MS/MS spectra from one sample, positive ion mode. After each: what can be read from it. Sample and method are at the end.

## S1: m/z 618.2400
140.0680 (int. 3)
148.0040 (int. 100) "C2H7NNaO3S+"
151.8781 (int. 2)
158.0466 (int. 2)
174.0298 (int. 2)
214.0047 (int. 3)
228.1897 (int. 3)
242.7487 (int. 3)
337.2537 (int. 3)
395.2550 (int. 26)
396.2591 (int. 4)
484.2480 (int. 14)
502.2622 (int. 20)
503.2623 (int. 5)
504.2753 (int. 8)
520.2695 (int. 31) "C26H43NNaO6S+ (loss of H2O4S)"
521.2697 (int. 11) "C26H42NaO9+ (loss of H3NOS2)"
538.2858 (int. 3)
What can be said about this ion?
[M+Na]+ of C26H45NO10S2; a weak lead is 3-Sulfocholyltaurine, CC(CCC(=O)NCCS(=O)(=O)O)C1CCC2C3C(O)CC4CC(OS(=O)(=O)O)CCC4(C)C3CC(O)C12C or something close to it. Elutes at 3.8 min.
Candidates for C26H45NO10S2 [M+Na]+, with the chance of each: 14% 3-Sulfocholyltaurine, CC(CCC(=O)NCCS(=O)(=O)O)C1CCC2C3C(O)CC4CC(OS(=O)(=O)O)CCC4(C)C3CC(O)C12C | 9% CC(CCC(=O)NCCS(=O)(=O)O)C1CCC2C3C(OS(=O)(=O)O)CC4CC(O)CCC4(C)C3CC(O)C12C | 7% CC(CCC(=O)NCCS(=O)(=O)O)C1CCC2C3C(OS(=O)(=O)O)C(O)C4CC(O)CCC4(C)C3CCC12C | 70% other

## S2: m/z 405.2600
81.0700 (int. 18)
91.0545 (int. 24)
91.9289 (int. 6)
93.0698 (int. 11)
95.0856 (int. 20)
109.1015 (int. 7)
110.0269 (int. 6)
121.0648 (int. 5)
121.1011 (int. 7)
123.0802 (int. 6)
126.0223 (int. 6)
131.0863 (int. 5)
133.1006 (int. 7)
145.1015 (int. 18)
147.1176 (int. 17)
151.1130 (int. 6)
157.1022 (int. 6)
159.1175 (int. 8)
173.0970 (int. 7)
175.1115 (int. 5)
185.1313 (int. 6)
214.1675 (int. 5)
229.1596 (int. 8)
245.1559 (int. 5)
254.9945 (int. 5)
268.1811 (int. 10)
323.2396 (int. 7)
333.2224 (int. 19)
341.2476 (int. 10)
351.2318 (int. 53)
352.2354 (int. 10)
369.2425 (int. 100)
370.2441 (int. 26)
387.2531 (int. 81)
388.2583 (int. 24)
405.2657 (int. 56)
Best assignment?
Small ions: 159.1175 C12H15+, 157.1022 C12H13+, 147.1176 C11H15+, 145.1015 C11H13+, 133.1006 C10H13+, 131.0863 C10H11+, 121.1011 C9H13+, 109.1015 C8H13+, 95.0856 C7H11+, 93.0698 C7H9+, 91.0545 C7H7+, 81.0700 C6H9+. Elutes at 3.8 min.

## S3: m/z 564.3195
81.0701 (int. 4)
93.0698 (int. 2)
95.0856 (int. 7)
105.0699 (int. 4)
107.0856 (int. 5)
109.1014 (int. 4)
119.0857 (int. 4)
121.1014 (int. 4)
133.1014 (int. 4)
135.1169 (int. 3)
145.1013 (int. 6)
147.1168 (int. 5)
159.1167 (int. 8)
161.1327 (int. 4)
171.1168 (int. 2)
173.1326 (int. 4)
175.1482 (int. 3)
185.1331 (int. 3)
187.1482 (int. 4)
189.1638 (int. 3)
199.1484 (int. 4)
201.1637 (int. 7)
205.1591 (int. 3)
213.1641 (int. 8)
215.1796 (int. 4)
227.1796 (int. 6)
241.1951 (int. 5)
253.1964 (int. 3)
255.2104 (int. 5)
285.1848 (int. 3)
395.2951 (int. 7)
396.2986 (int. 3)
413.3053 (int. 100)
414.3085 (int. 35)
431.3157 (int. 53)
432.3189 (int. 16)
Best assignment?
Ion C27H50NO9S+, likely [M+NH4]+ of C27H46O9S; structure open. Elutes at 3.8 min.

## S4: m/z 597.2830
81.0701 (int. 5) "C6H9+"
85.0649 (int. 3)
86.0966 (int. 5) "C5H12N+"
95.0858 (int. 4)
107.0855 (int. 5) "C8H11+"
119.0856 (int. 3)
126.0220 (int. 50) "C2H8NO3S+"
135.1170 (int. 6) "C10H15+"
145.1012 (int. 4) "C11H13+"
147.1169 (int. 6) "C11H15+"
149.1327 (int. 7) "C11H17+"
159.1170 (int. 7) "C12H15+"
161.1328 (int. 8) "C12H17+"
173.1316 (int. 3)
175.1480 (int. 8) "C13H19+"
185.1327 (int. 6) "C14H17+"
189.1640 (int. 5) "C14H21+"
199.1479 (int. 5) "C15H19+"
201.1643 (int. 11) "C15H21+"
208.0637 (int. 17) "C7H14NO4S+"
209.1325 (int. 6)
211.1480 (int. 6) "C16H19+"
213.1639 (int. 5) "C16H21+"
215.1805 (int. 10) "C16H23+"
227.1428 (int. 6) "C16H19O+"
227.1785 (int. 6) "C17H23+"
319.2419 (int. 9)
321.2574 (int. 6)
337.2520 (int. 18)
338.2572 (int. 8)
339.2668 (int. 13) "C24H35O+"
462.2674 (int. 34) "C22H40NO9+ (loss of C4H9NS2)"
463.2700 (int. 13)
464.2828 (int. 100)
465.2871 (int. 29)
482.2924 (int. 10)
Identity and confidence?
[M+NH4]+ of C26H45NO9S2; a weak lead is Taurochenodeoxycholic acid 3-sulfate, CC(CCC(=O)NCCS(=O)(=O)O)C1CCC2C3C(O)CC4CC(OS(=O)(=O)O)CCC4(C)C3CCC12C or something close to it. Elutes at 3.8 min.
Candidates for C26H45NO9S2 [M+NH4]+, with the chance of each: 18% Taurochenodeoxycholic acid 3-sulfate, CC(CCC(=O)NCCS(=O)(=O)O)C1CCC2C3C(O)CC4CC(OS(=O)(=O)O)CCC4(C)C3CCC12C | 4% Taurochenodeoxycholic acid 7-sulfate, CC(CCC(=O)NCCS(=O)(=O)O)C1CCC2C3C(OS(=O)(=O)O)CC4CC(O)CCC4(C)C3CCC12C | 78% other

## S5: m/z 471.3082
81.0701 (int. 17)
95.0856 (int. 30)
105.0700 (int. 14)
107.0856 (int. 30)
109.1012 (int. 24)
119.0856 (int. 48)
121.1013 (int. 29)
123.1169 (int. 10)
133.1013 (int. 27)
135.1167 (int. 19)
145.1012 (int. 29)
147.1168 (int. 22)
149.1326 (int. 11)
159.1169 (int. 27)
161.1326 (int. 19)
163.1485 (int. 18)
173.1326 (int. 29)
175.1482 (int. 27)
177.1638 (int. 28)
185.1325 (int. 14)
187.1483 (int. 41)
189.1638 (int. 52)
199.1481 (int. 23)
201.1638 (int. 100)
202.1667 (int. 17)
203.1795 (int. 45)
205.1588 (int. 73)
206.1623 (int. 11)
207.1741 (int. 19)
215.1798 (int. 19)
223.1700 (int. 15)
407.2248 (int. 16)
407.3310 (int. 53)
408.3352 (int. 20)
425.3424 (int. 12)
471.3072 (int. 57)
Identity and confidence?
Small ions: 173.1326 C13H17+, 163.1485 C12H19+, 161.1326 C12H17+, 159.1169 C12H15+, 149.1326 C11H17+, 147.1168 C11H15+, 145.1012 C11H13+, 135.1167 C10H15+, 133.1013 C10H13+, 123.1169 C9H15+, 121.1013 C9H13+, 119.0856 C9H11+, 109.1012 C8H13+, 107.0856 C8H11+, 105.0700 C8H9+, 95.0856 C7H11+, 81.0701 C6H9+. Ranked ion formulas (unconfirmed): C29H43O5+ (96% of fragment height). Elutes at 3.8 min.

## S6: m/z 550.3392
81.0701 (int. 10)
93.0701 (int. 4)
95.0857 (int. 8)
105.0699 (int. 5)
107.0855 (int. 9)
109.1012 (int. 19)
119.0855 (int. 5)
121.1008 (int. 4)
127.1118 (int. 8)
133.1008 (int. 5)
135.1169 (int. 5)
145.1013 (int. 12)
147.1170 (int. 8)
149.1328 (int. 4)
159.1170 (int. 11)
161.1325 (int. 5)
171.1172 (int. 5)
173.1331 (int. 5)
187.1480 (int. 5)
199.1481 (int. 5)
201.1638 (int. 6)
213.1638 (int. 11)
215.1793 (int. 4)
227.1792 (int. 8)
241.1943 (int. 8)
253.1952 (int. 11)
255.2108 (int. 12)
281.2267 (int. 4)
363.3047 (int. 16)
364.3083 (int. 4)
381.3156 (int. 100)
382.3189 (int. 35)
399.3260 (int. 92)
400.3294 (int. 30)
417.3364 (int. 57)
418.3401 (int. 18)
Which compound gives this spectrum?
Ion C27H52NO8S+, likely [M+NH4]+ of C27H48O8S; structure open. Elutes at 3.8 min.

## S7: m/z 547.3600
81.0702 (int. 8) "C6H9+"
95.0857 (int. 8) "C7H11+"
107.0857 (int. 8) "C8H11+"
109.1014 (int. 3) "C8H13+"
119.0860 (int. 3) "C9H11+"
121.1015 (int. 3) "C9H13+"
125.0964 (int. 7) "C8H13O+"
133.1016 (int. 2) "C10H13+"
140.0683 (int. 16)
143.1071 (int. 3) "C8H15O2+"
145.1014 (int. 6) "C11H13+"
147.1172 (int. 6) "C11H15+"
159.1171 (int. 3) "C12H15+"
169.1020 (int. 3) "C13H13+"
171.1167 (int. 2) "C13H15+"
173.1333 (int. 2) "C13H17+"
199.1490 (int. 3) "C15H19+"
201.1637 (int. 6) "C15H21+"
211.1491 (int. 9) "C16H19+"
213.1636 (int. 2) "C16H21+"
215.1802 (int. 3) "C16H23+"
251.1795 (int. 6) "C19H23+"
253.1956 (int. 11) "C19H25+"
255.2110 (int. 6) "C19H27+"
269.1901 (int. 2) "C19H25O+"
279.2117 (int. 3) "C21H27+"
281.2274 (int. 3) "C21H29+"
297.2224 (int. 3) "C21H29O+"
315.2326 (int. 7) "C21H31O2+"
361.2897 (int. 7)
379.2529 (int. 3)
379.2991 (int. 26) "C27H39O+ (loss of C5H12O6)"
397.3111 (int. 20) "C27H41O2+ (loss of C5H10O5)"
415.3189 (int. 13) "C27H43O3+ (loss of C5H8O4)"
529.3528 (int. 7) "C32H49O6+ (loss of H2O)"
547.3624 (int. 100) "C32H51O7+ precursor"
Best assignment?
Ion formula probably C32H51O7+. This scan alone may not settle the call. Elutes at 3.8 min.

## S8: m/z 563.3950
95.0855 (int. 27) "C7H11+"
107.0855 (int. 15) "C8H11+"
109.1013 (int. 18) "C8H13+"
119.0856 (int. 40) "C9H11+"
121.1012 (int. 16) "C9H13+"
133.1011 (int. 19) "C10H13+"
135.1168 (int. 15) "C10H15+"
145.1012 (int. 24) "C11H13+"
147.1169 (int. 21) "C11H15+"
149.1326 (int. 26) "C11H17+"
159.1170 (int. 26) "C12H15+"
161.1326 (int. 26) "C12H17+"
163.1483 (int. 20) "C12H19+"
173.1326 (int. 36) "C13H17+"
175.1481 (int. 30) "C13H19+"
177.1639 (int. 31) "C13H21+"
187.1481 (int. 43) "C14H19+"
189.1638 (int. 67) "C14H21+"
199.1479 (int. 21) "C15H19+"
201.1638 (int. 100) "C15H21+"
202.1671 (int. 13)
203.1796 (int. 45) "C15H23+"
205.1587 (int. 69) "C14H21O+"
207.1744 (int. 60) "C14H23O+"
215.1796 (int. 13) "C16H23+"
223.1694 (int. 17) "C14H23O2+"
247.1690 (int. 15) "C16H23O2+"
407.3310 (int. 65)
408.3346 (int. 22)
413.3049 (int. 20) "C27H41O3+ (loss of C6H14O4)"
425.3417 (int. 13) "C29H45O2+ (loss of C4H10O5)"
429.2998 (int. 34) "C27H41O4+ (loss of C6H14O3)"
430.3036 (int. 14)
431.3152 (int. 26) "C27H43O4+ (loss of C6H12O3)"
435.3254 (int. 21) "C30H43O2+ (loss of C3H12O5)"
482.3483 (int. 14)
Annotation?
Ion C33H55O7+, likely [M+H]+ of C33H54O7; structure open. Elutes at 3.9 min.

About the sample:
Sample origin: Mus musculus
Instrument: Q Exactive
Preparation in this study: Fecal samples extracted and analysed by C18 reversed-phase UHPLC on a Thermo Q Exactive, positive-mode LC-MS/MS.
Treatment: control (no sleep disruption)
Time: day 4 of sleep disruption
Method: C18 RP UHPLC, Q Exactive, positive mode
Latitude and longitude as deposited: 42.06 N, 87.67 W
Medium: high-fat diet
Strain: C57BL/6N
Material: feces
Dataset: ONR MouseStudy
